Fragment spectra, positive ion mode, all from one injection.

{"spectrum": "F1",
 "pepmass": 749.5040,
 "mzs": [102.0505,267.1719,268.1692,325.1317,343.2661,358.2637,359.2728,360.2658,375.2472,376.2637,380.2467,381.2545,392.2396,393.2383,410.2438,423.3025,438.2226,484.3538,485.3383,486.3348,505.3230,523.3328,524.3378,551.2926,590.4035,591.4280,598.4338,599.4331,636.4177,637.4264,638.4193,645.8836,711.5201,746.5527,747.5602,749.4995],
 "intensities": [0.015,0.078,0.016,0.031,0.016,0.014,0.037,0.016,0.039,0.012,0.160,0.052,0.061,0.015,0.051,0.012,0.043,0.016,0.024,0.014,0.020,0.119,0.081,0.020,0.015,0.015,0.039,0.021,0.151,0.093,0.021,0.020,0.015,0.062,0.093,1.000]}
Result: Ion formula probably C38H70N4NaO9+. Estimated probability 0.58. tR 26.1 min.
Annotated peaks: 268.1692 C18H22NO+; 358.2637 C16H37N3NaO4+; 551.2926 C26H44N2NaO9+ loss of C12H26N2; 749.4995 C38H70N4NaO9+ precursor
Ranked candidates for C38H70N4O9 [M+Na]+: Gageotetrin B, CCC(C)CCCCCCCC(O)CC(=O)NC(CCC(=O)OC)C(=O)NC(CC(C)C)C(=O)NC(CC(C)C)C(=O)NC(CC(C)C)C(=O)O: 0.38; Gageopeptide D, CCC(C)CC(C)CCCCCC(O)CC(=O)NC(CC(C)C)C(=O)NC(CCC(=O)O)C(=O)NC(CC(C)C)C(=O)NC(CC(C)C)C(=O)O: 0.04; none of these: 0.58

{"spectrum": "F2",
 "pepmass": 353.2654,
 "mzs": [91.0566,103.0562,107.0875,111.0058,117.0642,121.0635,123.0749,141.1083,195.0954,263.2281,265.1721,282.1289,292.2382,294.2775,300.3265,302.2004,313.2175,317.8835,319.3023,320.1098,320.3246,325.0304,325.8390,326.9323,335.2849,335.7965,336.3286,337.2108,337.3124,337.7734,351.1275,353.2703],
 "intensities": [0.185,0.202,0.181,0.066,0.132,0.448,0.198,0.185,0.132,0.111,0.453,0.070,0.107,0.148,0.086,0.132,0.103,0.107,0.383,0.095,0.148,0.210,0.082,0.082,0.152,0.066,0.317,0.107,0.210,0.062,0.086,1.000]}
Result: Ion formula probably C21H37O4+. This ion alone may not settle the call. Some main peaks are unassigned, so the spectrum may be mixed. tR 26.1 min.

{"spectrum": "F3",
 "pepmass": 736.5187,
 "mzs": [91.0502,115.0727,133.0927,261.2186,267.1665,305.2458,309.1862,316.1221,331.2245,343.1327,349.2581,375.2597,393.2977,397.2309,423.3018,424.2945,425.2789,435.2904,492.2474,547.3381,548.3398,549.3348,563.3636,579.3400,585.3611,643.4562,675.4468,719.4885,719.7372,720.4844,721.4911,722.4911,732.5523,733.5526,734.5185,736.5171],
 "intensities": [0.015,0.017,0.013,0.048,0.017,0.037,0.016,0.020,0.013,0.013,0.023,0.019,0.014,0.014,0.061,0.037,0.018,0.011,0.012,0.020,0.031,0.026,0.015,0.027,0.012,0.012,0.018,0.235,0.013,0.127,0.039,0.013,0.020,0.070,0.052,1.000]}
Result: Losses from the precursor: NH3 to 719.4885. Candidate ion formulas, none certain: C40H70N3O9+ (score 0.09, explains 84%). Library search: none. tR 26.2 min.

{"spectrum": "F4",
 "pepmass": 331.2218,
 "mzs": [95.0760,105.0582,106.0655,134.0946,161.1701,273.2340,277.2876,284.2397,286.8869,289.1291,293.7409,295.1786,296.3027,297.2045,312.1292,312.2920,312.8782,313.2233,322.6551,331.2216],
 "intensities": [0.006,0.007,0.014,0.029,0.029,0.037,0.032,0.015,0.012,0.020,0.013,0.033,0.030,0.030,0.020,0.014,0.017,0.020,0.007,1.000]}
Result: Ion formula probably C19H32NaO3+. This ion alone may not settle the call. tR 26.2 min.

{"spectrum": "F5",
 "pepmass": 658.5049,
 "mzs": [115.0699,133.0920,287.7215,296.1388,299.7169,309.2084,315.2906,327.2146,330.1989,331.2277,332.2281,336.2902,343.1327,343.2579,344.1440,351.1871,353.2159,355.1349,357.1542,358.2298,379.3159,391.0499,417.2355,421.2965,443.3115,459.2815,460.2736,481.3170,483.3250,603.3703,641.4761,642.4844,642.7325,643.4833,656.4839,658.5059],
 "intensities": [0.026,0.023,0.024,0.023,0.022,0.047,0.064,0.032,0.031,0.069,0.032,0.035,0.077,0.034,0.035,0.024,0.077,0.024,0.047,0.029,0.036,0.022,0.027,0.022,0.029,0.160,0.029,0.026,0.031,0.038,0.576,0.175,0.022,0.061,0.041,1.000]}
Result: Ion formula probably C33H72NO11+. This spectrum alone may not be enough to confirm it. Estimated probability 0.70. tR 26.5 min.
Annotated peaks: 327.2146 C18H31O5+; 336.2902 C21H38NO2+; 343.2579 C23H35O2+; 353.2159 C16H33O8+; 417.2355 C17H37O11+; 459.2815 C20H43O11+ loss of C13H29N; 460.2736 C19H42NO11+ loss of C14H30; 641.4761 C33H69O11+ loss of NH3; 658.5059 C33H72NO11+ precursor
Ranked candidates for C33H68O11 [M+NH4]+: C13-Alcohol-10-ethoxylate, CCCCCCCCCCCCCOCCOCCOCCOCCOCCOCCOCCOCCOCCOCCO: 0.26; CC(C)CCCCCCCCCCOCCOCCOCCOCCOCCOCCOCCOCCOCCOCCO: 0.07; none of these: 0.67

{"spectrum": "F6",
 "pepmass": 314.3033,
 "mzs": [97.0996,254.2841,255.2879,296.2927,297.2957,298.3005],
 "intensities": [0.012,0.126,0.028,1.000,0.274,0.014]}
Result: Ion C19H40NO2+, likely [M+H]+ of C19H39NO2; structure open. Estimated probability 0.88. tR 26.6 min.
Annotated peaks: 254.2841 C17H36N+ loss of C2H4O2; 296.2927 C19H38NO+ loss of H2O

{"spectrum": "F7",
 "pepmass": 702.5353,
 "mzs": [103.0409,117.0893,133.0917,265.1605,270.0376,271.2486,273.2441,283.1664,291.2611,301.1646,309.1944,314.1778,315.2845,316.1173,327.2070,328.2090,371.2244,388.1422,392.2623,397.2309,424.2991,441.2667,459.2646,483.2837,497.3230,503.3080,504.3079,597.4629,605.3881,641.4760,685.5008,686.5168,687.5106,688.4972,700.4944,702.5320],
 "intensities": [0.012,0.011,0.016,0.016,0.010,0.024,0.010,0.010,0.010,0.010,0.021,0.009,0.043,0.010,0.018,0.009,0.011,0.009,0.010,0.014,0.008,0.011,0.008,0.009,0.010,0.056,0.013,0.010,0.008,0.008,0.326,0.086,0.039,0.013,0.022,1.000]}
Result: Losses from the precursor: NH3 to 685.5008. Candidate ion formulas, none certain: C39H77NO7P+ (score 0.10, explains 88%). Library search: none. tR 26.7 min.

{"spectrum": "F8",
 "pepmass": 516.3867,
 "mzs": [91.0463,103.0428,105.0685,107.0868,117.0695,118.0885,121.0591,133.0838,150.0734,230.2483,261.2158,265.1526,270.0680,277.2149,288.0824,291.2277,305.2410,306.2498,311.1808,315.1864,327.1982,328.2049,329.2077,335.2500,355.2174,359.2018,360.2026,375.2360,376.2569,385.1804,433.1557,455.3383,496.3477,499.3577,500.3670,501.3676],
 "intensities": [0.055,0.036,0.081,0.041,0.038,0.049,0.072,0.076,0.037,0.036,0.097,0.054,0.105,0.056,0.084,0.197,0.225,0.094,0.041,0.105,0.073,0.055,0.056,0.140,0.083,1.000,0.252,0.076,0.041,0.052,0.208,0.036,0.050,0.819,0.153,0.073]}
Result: Ion C28H54NO7+, likely [M+NH4]+ of C28H50O7; structure open. This scan alone may not settle the call. Estimated probability 0.90. tR 26.7 min.
Annotated peaks: 105.0685 C8H9+; 107.0868 C8H11+; 277.2149 C18H29O2+; 359.2018 C18H31O7+ loss of C10H23N; 375.2360 C19H35O7+ loss of C9H19N; 499.3577 C28H51O7+ loss of NH3
Ranked candidates for C28H50O7 [M+NH4]+: CCCCCCCCCCc1ccc(OCCOCCOCCOCCOCCOCCO)cc1: 0.15; none of these: 0.85

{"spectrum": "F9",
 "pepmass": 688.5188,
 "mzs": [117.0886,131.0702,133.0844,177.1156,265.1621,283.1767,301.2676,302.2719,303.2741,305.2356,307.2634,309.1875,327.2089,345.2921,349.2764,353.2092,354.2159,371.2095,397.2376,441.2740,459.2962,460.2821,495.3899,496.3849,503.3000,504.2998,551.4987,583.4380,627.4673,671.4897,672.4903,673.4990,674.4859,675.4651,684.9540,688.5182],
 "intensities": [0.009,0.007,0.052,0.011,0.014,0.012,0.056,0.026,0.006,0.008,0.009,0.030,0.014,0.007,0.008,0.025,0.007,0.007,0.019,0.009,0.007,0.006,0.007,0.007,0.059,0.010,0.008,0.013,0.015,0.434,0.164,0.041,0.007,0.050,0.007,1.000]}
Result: Ion formula probably C34H74NO12+. Estimated probability 0.80. tR 26.7 min.
Annotated peaks: 133.0844 C6H13O3+; 309.1875 C14H29O7+; 353.2092 C23H29O3+; 503.3000 C22H47O12+ loss of C12H27N; 671.4897 C34H71O12+ loss of NH3; 688.5182 C34H74NO12+ precursor

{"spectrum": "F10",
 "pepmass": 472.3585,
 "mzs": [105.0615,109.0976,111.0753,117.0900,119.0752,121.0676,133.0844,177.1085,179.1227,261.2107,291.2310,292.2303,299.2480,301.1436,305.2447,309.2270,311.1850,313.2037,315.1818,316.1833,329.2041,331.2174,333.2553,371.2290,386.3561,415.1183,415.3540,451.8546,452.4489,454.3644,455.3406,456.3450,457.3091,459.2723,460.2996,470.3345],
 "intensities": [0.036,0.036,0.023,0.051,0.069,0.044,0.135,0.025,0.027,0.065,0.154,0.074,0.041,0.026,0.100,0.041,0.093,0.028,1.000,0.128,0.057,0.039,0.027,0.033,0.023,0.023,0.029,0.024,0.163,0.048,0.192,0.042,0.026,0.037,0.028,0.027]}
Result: Ion formula probably C26H50NO6+. This scan alone may not settle the call. Estimated probability 0.72. tR 26.8 min.
Annotated peaks: 117.0900 C6H13O2+; 309.2270 C15H33O6+ loss of C11H17N; 315.1818 C16H27O6+ loss of C10H23N

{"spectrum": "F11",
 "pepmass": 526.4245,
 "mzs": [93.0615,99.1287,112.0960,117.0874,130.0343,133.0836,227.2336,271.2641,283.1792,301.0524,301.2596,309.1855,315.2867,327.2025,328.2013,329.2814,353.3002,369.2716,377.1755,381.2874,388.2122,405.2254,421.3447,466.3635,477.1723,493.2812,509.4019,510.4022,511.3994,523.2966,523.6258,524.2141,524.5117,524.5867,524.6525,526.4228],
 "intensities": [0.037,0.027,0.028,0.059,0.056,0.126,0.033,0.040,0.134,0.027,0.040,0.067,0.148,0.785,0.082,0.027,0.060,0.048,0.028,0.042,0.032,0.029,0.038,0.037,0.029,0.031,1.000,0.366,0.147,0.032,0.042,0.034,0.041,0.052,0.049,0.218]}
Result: Ion formula probably C27H60NO8+. Estimated probability 0.85. tR 26.8 min.
Annotated peaks: 271.2641 C17H35O2+; 327.2025 C14H31O8+ loss of C13H29N; 381.2874 C19H41O7+ loss of C8H19NO; 509.4019 C27H57O8+ loss of NH3; 526.4228 C27H60NO8+ precursor

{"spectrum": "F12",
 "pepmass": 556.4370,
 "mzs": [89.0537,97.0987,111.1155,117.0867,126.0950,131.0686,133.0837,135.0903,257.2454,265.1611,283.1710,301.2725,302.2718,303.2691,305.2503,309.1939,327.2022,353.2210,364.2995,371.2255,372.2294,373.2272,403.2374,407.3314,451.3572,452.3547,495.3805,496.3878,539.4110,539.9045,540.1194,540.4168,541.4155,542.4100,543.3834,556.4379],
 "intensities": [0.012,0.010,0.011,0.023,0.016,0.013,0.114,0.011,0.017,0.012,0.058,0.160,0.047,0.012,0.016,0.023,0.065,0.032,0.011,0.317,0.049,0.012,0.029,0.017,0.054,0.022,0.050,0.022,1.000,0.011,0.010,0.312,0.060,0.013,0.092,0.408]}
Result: [M+NH4]+ of C28H58O9; a weak lead is Octaethylene glycol monododecyl ether, CCCCCCCCCCCCOCCOCCOCCOCCOCCOCCOCCOCCO or something close to it. Estimated probability 0.69. tR 27.0 min.
Annotated peaks: 133.0837 C6H13O3+; 301.2725 C18H37O3+; 327.2022 C14H31O8+; 371.2255 C16H35O9+ loss of C12H27N; 451.3572 C24H51O7+ loss of C4H11NO2; 539.4110 C28H59O9+ loss of NH3; 556.4379 C28H62NO9+ precursor
Ranked candidates for C28H58O9 [M+NH4]+: Octaethylene glycol monododecyl ether, CCCCCCCCCCCCOCCOCCOCCOCCOCCOCCOCCOCCO: 0.69; none of these: 0.31

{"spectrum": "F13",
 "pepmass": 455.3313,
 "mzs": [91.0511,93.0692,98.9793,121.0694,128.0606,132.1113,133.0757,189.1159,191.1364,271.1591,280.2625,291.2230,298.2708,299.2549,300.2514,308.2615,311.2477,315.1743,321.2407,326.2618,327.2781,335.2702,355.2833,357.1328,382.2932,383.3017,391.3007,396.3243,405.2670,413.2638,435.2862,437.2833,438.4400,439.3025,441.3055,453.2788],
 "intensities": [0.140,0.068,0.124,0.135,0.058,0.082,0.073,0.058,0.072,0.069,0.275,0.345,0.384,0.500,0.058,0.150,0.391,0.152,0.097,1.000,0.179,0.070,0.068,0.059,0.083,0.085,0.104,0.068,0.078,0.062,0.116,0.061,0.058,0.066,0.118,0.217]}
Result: Ion formula probably C26H47O6+. This ion alone may not settle the call. tR 27.1 min.

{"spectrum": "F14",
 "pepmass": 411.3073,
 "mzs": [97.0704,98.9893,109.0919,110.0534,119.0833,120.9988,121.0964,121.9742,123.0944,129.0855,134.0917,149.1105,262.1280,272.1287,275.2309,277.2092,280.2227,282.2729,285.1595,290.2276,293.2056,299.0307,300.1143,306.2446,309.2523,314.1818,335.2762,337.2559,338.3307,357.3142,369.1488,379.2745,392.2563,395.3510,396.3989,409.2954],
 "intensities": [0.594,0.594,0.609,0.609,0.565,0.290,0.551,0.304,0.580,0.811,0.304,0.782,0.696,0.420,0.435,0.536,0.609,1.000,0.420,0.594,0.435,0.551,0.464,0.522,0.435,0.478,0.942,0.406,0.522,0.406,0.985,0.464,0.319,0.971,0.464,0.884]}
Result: Ion formula probably C24H43O5+. This ion alone may not settle the call. Some main peaks are unassigned, so the spectrum may be mixed. tR 27.2 min.

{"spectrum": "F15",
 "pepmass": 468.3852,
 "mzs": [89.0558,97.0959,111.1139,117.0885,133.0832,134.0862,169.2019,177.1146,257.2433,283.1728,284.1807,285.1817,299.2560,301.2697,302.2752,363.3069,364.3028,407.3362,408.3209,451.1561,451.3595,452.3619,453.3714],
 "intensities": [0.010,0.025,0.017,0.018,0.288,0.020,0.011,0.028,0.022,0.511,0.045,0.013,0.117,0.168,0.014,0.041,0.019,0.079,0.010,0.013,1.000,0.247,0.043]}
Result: Ion formula probably C24H54NO7+. This spectrum alone may not be enough to confirm it. Estimated probability 0.63. tR 27.2 min.
Annotated peaks: 283.1728 C12H27O7+ loss of C12H27N; 363.3069 C20H43O5+ loss of C4H11NO2; 407.3362 C22H47O6+ loss of C2H7NO; 451.3595 C24H51O7+ loss of NH3

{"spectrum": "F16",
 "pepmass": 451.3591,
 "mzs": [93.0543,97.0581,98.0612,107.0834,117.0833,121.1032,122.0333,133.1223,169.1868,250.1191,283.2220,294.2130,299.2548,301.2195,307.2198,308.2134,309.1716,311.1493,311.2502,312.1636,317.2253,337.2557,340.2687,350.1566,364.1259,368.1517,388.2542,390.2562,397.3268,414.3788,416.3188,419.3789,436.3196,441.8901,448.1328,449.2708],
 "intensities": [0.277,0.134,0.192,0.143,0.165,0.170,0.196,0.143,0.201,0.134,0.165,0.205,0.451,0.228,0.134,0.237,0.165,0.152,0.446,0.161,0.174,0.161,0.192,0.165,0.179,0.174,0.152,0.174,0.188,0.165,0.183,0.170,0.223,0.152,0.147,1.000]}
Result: Ion formula probably C24H51O7+. This ion alone may not settle the call. Some main peaks are unassigned, so the spectrum may be mixed. tR 27.3 min.

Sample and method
Source: Bacteria (unidentified marine isolate)
MS platform: micrOTOF-Q II
This injection: extract: ethyl acetate; medium: A1 liquid medium; method: C18 reverse phase, ESI positive, micrOTOF-Q II; insecticidal activity class: C; material: bacterial culture extract
Project: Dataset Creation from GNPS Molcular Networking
